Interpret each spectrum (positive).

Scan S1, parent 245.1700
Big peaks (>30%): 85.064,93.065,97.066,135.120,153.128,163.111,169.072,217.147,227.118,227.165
No formula scored well. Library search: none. Retention 5.1 min.

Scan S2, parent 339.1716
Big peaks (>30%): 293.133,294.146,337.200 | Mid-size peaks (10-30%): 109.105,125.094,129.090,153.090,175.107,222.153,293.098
Neutral losses: C2H6O to 293.133. No formula scored well. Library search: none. Retention 4.8 min.

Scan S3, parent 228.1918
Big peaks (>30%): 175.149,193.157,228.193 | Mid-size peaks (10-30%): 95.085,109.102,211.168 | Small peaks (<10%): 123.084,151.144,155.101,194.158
Neutral losses: NH3 to 211.168, H2O + NH3 to 193.157. No formula scored well. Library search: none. Retention 4.6 min.

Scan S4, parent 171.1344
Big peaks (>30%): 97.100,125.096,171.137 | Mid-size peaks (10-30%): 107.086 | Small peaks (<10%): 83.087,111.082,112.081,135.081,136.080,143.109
Ion formula probably C10H19O2+. Retention 4.4 min.
Peaks: m/z 171.137 precursor; m/z 125.096 C8H13O+ (C2H6O lost); m/z 111.082 C7H11O+ (C3H8O lost); m/z 107.086 C8H11+ (C2H8O2 lost); m/z 97.100 C7H13+ (C3H6O2 lost); m/z 83.087 C6H11+ (C4H8O2 lost)

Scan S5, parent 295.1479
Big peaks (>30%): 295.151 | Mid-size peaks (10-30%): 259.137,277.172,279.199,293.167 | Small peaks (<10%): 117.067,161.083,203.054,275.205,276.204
Ion formula probably C14H24NaO5+. This ion alone may not settle the call. Retention 4.4 min.

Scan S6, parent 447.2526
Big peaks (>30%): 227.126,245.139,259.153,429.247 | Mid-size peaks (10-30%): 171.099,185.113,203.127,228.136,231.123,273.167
Neutral losses: H2O to 429.247. No formula scored well. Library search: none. Retention 5.1 min.

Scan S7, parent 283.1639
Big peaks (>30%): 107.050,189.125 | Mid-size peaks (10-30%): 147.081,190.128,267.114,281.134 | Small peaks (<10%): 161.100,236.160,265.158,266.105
Candidate ion formulas, none certain: C14H23N2O4+ (score 0.13, explains 47%). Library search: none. Retention 4.5 min.

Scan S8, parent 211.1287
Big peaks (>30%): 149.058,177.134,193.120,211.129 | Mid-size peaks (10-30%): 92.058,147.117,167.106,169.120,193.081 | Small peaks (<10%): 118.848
Neutral losses: H2O to 193.120, C2H2O to 169.120. No formula scored well. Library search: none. Retention 4.5 min.

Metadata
Organism: Mus musculus
Acquired on: maXis
Preparation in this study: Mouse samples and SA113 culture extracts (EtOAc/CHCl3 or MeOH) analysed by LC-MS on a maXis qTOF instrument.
Group: G2
Data set: Staphylococcus aureus SA113 - Mice atopic dermatitis experiments
Keywords: atopic dermatitis, Staphylococcus aureus
